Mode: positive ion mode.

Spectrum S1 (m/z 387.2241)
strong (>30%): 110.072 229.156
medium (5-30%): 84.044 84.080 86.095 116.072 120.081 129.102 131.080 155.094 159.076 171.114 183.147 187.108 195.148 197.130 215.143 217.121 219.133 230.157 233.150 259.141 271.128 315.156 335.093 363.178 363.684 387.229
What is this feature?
Ion formula probably C17H31N4O6+. Confidence 0.55. Eluted at 1.8 min.
Fragment ions: 315.156 C14H23N2O6+ (loss of C3H8N2) | 271.128 C12H19N2O5+ | 259.141 C10H19N4O4+ | 233.150 C10H21N2O4+ | 229.156 C11H21N2O3+ | 219.133 C9H19N2O4+ | 215.143 C15H19O+ | 197.130 C10H17N2O2+ | 187.108 C8H15N2O3+ | 159.076 C6H11N2O3+ | 155.094 C6H11N4O+ | 129.102 C6H13N2O+ | 120.081 C8H10N+ | 116.072 C5H10NO2+ | 110.072 C5H8N3+ | 86.095 C5H12N+ | 84.080 C5H10N+ | 84.044 C4H6NO+

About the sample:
Sample origin: Escherichia coli
MS platform: maXis 4G
Preparation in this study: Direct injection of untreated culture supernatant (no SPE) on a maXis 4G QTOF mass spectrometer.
Material: culture supernatant
Method: direct injection, maXis 4G
Setting: American Gut bloom isolates
Extract: untreated, no SPE
Data set: AMG Bloom Attack untreated supernatant
